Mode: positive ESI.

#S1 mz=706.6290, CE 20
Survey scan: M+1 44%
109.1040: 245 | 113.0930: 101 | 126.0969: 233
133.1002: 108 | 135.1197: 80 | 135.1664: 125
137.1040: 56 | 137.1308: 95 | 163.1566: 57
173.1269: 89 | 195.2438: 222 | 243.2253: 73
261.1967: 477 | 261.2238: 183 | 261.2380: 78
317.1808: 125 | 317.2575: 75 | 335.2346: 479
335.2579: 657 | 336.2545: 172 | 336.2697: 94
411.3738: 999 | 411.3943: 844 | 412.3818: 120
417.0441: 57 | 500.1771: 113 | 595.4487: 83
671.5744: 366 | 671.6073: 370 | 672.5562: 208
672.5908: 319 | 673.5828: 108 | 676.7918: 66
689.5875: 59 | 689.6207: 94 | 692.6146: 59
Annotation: Best ion formula, uncertain: C44H84NO5+. A better scan would help confirm this. Elutes at 6.7 min.

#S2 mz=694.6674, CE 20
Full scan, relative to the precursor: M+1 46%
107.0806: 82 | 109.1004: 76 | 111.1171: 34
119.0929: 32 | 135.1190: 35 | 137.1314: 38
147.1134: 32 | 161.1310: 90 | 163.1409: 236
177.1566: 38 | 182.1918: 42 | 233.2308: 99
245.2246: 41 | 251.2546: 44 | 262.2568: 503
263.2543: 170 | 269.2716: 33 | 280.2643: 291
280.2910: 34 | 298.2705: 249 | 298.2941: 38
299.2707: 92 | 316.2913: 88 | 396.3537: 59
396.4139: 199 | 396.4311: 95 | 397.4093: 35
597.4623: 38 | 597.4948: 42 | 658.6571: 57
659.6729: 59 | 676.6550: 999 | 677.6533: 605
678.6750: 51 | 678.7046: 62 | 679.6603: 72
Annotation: Best ion formula, uncertain: C44H88NO4+. A better scan would help confirm this. Elutes at 6.6 min.

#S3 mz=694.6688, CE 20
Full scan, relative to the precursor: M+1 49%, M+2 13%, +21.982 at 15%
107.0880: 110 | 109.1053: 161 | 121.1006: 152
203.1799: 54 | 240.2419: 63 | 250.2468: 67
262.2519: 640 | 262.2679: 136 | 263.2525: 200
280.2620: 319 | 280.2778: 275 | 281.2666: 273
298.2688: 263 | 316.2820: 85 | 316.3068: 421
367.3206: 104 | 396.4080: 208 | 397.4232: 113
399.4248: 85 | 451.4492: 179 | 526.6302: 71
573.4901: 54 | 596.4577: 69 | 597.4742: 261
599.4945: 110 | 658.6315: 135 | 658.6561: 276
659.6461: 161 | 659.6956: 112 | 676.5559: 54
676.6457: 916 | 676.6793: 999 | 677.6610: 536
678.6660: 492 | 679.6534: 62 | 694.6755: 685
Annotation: Best ion formula, uncertain: C44H88NO4+. A better scan would help confirm this. Much of the strong signal is not assigned to this ion. Elutes at 6.7 min.

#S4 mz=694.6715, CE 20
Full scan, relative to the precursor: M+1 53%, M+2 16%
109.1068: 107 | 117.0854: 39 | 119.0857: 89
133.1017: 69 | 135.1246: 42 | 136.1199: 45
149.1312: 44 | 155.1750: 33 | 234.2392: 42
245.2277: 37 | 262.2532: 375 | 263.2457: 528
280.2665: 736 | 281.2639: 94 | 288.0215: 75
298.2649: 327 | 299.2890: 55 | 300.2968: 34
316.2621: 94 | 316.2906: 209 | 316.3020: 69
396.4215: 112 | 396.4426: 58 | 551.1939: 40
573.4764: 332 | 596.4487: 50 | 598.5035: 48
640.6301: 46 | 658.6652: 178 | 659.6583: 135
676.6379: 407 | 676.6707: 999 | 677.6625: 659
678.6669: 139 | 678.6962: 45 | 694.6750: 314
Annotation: Best ion formula, uncertain: C44H88NO4+. A better scan would help confirm this. Elutes at 6.7 min.

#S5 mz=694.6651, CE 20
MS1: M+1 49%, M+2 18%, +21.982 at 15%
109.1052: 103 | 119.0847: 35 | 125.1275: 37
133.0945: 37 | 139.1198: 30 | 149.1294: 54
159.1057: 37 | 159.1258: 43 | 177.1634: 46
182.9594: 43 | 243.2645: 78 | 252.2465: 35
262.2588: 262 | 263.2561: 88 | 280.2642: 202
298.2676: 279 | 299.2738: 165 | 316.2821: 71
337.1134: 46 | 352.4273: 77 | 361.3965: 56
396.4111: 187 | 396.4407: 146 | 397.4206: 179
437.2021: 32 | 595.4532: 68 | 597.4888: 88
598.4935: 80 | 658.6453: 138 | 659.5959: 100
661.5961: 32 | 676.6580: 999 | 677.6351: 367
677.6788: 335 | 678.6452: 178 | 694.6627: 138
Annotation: Best ion formula, uncertain: C44H88NO4+. Elutes at 6.7 min.
Annotated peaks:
  177.1634 C13H21+
  280.2642 C18H34NO+
  299.2738 C22H35+
  316.2821 C18H38NO3+
  658.6453 C44H84NO2+ loss of 2 H2O
  676.6580 C44H86NO3+ loss of H2O
  678.6452 C43H84NO4+ loss of CH4
  694.6627 C44H88NO4+ (precursor)

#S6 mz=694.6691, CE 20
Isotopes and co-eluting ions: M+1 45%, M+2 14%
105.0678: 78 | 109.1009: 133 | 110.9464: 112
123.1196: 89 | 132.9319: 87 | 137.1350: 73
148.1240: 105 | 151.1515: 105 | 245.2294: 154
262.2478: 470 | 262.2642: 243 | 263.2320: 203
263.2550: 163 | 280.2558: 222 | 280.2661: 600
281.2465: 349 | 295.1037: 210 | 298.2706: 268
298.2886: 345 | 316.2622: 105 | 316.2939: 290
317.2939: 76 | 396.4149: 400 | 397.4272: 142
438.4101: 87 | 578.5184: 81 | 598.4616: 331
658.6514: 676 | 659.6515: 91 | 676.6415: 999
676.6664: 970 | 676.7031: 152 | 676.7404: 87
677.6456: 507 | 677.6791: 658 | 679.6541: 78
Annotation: Best ion formula, uncertain: C44H88NO4+. Elutes at 6.7 min.
Annotated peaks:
  109.1009 C8H13+
  280.2661 C18H34NO+
  281.2465 C18H33O2+
  316.2622 C21H34NO+
  658.6514 C44H84NO2+ loss of 2 H2O
  676.6664 C44H86NO3+ loss of H2O
  677.6456 C44H85O4+ loss of NH3

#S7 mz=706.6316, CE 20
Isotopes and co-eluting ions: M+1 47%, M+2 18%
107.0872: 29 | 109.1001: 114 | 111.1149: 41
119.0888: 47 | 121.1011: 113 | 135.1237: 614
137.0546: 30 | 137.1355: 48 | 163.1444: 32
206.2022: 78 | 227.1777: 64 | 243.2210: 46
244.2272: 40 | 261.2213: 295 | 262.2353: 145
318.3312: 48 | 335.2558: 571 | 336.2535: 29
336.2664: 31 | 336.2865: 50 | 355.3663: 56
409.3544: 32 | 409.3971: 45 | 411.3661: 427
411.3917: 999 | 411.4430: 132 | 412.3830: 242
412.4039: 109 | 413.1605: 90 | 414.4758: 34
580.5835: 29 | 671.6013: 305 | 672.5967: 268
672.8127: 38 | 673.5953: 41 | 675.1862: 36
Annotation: Best ion formula, uncertain: C44H84NO5+. Elutes at 6.7 min.

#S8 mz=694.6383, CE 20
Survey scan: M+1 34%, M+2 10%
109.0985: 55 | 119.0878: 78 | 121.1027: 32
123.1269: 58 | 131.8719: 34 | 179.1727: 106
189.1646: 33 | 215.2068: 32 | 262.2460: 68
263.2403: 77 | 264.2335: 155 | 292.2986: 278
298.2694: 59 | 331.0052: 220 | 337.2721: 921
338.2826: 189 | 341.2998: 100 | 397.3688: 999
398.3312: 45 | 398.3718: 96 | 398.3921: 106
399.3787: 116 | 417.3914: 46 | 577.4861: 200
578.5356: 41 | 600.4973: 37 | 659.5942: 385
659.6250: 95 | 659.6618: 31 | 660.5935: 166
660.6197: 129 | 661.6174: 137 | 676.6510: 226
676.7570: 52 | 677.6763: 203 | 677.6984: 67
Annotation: Best ion formula, uncertain: C43H84NO5+. Elutes at 6.7 min.
Annotated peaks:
  264.2335 C17H30NO+
  292.2986 C20H38N+
  337.2721 C21H37O3+
  338.2826 C24H36N+
  397.3688 C25H49O3+
  417.3914 C25H53O4+
  659.5942 C43H79O4+ loss of H2O + NH3
  660.5935 C42H78NO4+ loss of CH6O

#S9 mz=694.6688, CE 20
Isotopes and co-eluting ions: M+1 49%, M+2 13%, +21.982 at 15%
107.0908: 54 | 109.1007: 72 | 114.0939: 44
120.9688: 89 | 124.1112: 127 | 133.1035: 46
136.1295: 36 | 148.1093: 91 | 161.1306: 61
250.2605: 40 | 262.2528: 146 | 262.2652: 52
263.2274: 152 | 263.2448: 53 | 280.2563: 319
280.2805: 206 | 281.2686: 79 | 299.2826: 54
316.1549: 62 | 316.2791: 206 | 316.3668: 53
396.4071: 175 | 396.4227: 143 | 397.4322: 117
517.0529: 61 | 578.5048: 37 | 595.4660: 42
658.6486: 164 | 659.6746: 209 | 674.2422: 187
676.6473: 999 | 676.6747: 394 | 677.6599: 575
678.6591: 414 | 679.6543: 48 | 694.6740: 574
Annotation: Best ion formula, uncertain: C44H88NO4+. A better scan would help confirm this. Much of the strong signal is not assigned to this ion. Elutes at 6.7 min.

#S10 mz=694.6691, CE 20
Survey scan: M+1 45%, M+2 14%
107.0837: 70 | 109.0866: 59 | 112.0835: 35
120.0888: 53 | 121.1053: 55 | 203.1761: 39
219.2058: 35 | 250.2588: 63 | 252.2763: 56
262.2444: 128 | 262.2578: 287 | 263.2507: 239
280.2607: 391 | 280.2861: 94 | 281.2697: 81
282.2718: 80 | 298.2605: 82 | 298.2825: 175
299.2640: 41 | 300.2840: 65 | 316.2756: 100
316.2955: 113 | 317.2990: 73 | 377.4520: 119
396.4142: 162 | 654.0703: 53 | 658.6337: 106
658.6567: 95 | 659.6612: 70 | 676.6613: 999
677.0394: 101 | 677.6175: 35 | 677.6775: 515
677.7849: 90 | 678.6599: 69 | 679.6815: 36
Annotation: C44H88NO4+; most likely C44H87NO4 as [M+H]+. No structure assigned. Much of the strong signal is not assigned to this ion. Elutes at 6.7 min.

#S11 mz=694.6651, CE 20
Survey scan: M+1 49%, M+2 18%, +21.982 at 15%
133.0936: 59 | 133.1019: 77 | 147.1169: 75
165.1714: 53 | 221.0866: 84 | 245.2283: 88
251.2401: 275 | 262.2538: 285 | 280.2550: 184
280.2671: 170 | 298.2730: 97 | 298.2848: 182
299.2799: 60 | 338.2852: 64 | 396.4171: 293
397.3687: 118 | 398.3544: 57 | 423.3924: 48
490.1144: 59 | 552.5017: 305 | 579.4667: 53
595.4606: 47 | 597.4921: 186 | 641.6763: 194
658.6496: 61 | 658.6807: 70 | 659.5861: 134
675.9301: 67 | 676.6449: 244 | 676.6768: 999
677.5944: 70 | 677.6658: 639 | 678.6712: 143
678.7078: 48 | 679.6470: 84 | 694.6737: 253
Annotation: Best ion formula, uncertain: C44H88NO4+. A better scan would help confirm this. Elutes at 6.7 min.

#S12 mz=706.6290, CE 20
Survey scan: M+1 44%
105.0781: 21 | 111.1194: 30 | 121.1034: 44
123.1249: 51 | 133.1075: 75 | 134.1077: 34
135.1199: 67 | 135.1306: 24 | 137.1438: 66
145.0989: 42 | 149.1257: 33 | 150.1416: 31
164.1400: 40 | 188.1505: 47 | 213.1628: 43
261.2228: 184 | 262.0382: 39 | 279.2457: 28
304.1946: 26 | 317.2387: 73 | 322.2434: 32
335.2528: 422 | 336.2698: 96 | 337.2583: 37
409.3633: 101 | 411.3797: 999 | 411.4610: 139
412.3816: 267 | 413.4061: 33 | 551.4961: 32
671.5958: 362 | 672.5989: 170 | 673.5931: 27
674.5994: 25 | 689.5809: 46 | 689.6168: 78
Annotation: Best ion formula, uncertain: C44H84NO5+. Elutes at 6.7 min.
Annotated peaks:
  213.1628 C16H21+
  261.2228 C18H29O+
  336.2698 C24H34N+
  411.3797 C26H51O3+
  671.5958 C44H79O4+ loss of H2O + NH3

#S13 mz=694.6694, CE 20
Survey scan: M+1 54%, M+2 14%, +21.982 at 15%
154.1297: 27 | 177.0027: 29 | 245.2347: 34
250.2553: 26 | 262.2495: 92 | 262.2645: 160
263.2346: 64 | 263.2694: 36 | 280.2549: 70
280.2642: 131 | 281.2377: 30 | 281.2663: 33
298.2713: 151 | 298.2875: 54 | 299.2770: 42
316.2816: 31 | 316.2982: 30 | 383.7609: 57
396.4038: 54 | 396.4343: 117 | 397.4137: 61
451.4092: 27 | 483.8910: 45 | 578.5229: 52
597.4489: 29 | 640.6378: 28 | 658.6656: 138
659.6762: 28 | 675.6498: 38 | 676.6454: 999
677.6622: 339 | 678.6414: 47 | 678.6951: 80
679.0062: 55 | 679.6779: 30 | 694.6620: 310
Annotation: Best ion formula, uncertain: C44H88NO4+. A better scan would help confirm this. Elutes at 6.7 min.

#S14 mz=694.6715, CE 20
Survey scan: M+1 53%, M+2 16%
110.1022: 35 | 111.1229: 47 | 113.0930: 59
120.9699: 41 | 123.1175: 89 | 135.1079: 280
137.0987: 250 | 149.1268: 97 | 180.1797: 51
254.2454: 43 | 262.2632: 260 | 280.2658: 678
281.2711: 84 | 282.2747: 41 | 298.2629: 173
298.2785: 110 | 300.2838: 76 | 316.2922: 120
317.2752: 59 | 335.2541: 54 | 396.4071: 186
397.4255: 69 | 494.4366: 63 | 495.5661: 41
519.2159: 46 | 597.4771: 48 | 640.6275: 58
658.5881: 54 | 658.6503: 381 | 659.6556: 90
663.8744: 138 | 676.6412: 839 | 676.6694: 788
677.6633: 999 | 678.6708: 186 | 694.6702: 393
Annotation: Best ion formula, uncertain: C44H88NO4+. A better scan would help confirm this. Elutes at 6.7 min.
Annotated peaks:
  123.1175 C9H15+
  254.2454 C16H32NO+
  280.2658 C18H34NO+
  640.6275 C40H82NO4+ loss of C4H6
  658.6503 C44H84NO2+ loss of 2 H2O
  694.6702 C44H88NO4+ (precursor)

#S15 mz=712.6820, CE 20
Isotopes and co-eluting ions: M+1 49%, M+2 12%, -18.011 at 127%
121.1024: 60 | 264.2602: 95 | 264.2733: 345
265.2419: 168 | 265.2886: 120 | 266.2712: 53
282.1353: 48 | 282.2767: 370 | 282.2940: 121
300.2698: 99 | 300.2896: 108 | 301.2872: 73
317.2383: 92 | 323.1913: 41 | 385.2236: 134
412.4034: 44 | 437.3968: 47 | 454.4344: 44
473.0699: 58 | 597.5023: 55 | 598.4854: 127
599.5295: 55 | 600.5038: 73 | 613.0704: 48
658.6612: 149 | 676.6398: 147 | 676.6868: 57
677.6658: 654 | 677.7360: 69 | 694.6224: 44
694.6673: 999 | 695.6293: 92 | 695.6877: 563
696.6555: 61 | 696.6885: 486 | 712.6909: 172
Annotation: A weak lead: Cer 44:0;O4, C44H89NO5, [M+H]+. Elutes at 6.6 min.
Annotated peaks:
  121.1024 C9H13+
  265.2886 C19H37+
  282.2767 C18H36NO+
  300.2698 C21H34N+
  300.2896 C18H38NO2+
  301.2872 C22H37+
  694.6673 C44H88NO4+ loss of H2O
  696.6555 C43H86NO5+ loss of CH4

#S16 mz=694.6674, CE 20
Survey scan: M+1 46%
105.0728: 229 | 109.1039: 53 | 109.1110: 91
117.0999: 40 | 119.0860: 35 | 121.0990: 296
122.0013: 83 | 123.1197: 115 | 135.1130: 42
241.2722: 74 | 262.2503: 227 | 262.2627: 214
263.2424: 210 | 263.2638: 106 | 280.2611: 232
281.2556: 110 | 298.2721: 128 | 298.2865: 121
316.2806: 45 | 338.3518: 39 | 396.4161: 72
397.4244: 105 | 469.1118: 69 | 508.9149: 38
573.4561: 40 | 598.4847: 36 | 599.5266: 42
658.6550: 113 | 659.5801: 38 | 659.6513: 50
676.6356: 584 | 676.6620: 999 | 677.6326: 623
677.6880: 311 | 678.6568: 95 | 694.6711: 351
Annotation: Best ion formula, uncertain: C44H88NO4+. Elutes at 6.6 min.

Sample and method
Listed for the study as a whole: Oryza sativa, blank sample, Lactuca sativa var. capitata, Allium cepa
MS platform: Waters Xevo G2 Q-Tof
Run details: organism: Cucurbita pepo var. melopepo; tissue: fruit storage parenchyma(fruit flesh)
Data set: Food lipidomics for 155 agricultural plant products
